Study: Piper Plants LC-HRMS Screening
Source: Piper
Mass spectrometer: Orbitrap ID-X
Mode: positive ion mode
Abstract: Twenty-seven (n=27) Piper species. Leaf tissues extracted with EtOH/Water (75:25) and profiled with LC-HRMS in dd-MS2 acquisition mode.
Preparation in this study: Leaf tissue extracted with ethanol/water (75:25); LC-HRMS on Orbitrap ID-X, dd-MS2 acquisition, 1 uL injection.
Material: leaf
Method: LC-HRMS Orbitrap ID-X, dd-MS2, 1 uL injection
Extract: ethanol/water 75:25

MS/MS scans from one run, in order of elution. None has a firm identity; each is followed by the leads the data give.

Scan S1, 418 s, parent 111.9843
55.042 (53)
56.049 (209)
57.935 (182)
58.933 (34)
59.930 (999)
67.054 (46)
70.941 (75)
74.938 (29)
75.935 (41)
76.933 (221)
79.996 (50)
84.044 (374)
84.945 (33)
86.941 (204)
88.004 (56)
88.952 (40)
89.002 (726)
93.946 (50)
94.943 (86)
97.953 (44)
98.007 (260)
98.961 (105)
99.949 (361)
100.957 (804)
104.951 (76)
Reads as inorganic or metal-containing ion.

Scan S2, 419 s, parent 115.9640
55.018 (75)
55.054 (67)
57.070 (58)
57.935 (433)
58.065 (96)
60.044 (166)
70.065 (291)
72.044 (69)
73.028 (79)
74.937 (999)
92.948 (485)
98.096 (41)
Likely nickel adduct ion: NiC2H4NO+.

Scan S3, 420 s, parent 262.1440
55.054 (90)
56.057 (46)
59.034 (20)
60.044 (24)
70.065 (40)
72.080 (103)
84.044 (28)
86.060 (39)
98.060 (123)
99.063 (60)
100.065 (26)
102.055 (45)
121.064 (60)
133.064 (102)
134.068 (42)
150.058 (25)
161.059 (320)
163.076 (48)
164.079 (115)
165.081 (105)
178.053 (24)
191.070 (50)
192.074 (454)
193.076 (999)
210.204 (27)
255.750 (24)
Best ion formula, uncertain: C15H20NO3+. Much of the strong signal is not assigned to this ion.

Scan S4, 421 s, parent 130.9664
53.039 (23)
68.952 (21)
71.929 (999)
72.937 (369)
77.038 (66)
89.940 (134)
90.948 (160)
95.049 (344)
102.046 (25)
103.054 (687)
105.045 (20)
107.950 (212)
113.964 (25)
Reads as inorganic or metal-containing ion.

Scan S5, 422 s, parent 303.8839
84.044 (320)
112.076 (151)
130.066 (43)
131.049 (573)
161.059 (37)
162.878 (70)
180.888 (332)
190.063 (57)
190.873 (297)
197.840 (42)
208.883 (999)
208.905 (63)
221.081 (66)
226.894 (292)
Reads as inorganic or metal-containing ion. A better scan would help confirm this.

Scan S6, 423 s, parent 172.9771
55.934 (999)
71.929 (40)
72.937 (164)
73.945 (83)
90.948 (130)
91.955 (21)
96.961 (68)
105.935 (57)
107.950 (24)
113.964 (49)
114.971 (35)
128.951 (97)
Reads as inorganic or metal-containing ion.

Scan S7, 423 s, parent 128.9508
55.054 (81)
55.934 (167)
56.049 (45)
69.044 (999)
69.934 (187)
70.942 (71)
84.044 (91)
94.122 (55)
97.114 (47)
Best ion formula, uncertain: C2H3Cl2O2+. This spectrum alone may not be enough to confirm it. Much of the strong signal is not assigned to this ion.

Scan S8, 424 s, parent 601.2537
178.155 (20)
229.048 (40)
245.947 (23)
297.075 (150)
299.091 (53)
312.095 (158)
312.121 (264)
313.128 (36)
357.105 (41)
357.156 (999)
Likely formula C16H19NO4 ([2M+Na]+, ion C32H38N2NaO8+). Another ion of the same compound would help confirm this.
Peak assignments: m/z 297.075 C17H13O5+; m/z 299.091 C17H15O5+; m/z 312.121 C18H18NO4+; m/z 357.105 C16H18N2NaO6+; m/z 357.156 C21H22N2NaO2+

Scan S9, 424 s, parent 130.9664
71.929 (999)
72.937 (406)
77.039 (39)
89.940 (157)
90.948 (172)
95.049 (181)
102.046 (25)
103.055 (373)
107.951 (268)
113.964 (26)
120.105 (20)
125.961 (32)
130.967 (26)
Reads as inorganic or metal-containing ion.

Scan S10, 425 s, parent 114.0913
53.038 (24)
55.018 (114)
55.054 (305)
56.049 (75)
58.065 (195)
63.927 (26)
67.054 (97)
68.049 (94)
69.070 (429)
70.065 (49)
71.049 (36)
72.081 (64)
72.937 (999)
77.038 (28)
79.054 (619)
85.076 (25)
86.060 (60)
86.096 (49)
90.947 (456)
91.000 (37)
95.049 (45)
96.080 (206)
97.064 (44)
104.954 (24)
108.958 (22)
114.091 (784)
Likely formula C6H11NO ([M+H]+, ion C6H12NO+).
Peak assignments: m/z 55.018 C3H3O+ (C3H9N lost); m/z 55.054 C4H7+ (C2H5NO lost); m/z 56.049 C3H6N+ (C3H6O lost); m/z 58.065 C3H8N+ (C3H4O lost); m/z 67.054 C5H7+ (CH5NO lost); m/z 68.049 C4H6N+ (C2H6O lost); m/z 69.070 C5H9+ (CH3NO lost); m/z 70.065 C4H8N+ (C2H4O lost); m/z 72.081 C4H10N+ (C2H2O lost); m/z 79.054 C6H7+ (H2O + NH3 lost); m/z 86.060 C4H8NO+ (C2H4 lost); m/z 86.096 C5H12N+ (CO lost); m/z 96.080 C6H10N+ (H2O lost); m/z 97.064 C6H9O+ (NH3 lost); m/z 114.091 precursor
Candidates, with the chance of each: Caprolactam, OC1=NCCCCC1 as [M+H]+ (12%); Aminocaproic acid, NCCCCCC(=O)O as [M+H-H2O]+ (4%); Leucine, CC(C)CC(N)C(=O)O as [M+H-H2O]+ (4%); 3-iminohexan-2-one, CCCC(=N)C(C)=O as [M+H]+ (3%); none of these (77%)

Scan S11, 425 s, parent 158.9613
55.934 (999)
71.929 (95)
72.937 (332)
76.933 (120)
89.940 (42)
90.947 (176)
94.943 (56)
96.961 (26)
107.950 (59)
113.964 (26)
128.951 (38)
Reads as inorganic or metal-containing ion.

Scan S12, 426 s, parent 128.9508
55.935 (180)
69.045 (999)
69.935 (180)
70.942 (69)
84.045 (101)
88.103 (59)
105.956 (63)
Best ion formula, uncertain: C2H3Cl2O2+. This spectrum alone may not be enough to confirm it. Much of the strong signal is not assigned to this ion.

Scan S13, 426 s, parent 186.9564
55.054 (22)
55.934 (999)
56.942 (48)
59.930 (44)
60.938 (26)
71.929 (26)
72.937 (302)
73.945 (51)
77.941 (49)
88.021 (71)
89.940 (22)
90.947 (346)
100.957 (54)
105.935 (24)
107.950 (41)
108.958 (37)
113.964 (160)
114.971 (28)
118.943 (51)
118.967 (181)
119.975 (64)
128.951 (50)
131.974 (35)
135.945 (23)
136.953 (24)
Reads as inorganic or metal-containing ion.

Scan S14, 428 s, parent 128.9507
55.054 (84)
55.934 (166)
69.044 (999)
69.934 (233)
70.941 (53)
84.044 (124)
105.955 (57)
Best ion formula, uncertain: C2H3Cl2O2+. This spectrum alone may not be enough to confirm it. Much of the strong signal is not assigned to this ion.

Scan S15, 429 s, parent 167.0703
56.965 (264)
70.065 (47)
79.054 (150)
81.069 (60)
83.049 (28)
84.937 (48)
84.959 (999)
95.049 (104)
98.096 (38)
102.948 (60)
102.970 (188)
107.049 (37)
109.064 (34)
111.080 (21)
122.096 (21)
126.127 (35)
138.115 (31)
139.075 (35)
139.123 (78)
Likely calcium adduct ion: CaC3H15N2O3+.

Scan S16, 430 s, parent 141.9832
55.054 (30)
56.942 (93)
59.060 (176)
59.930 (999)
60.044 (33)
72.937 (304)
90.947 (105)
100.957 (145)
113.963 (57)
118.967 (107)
Reads as inorganic or metal-containing ion.
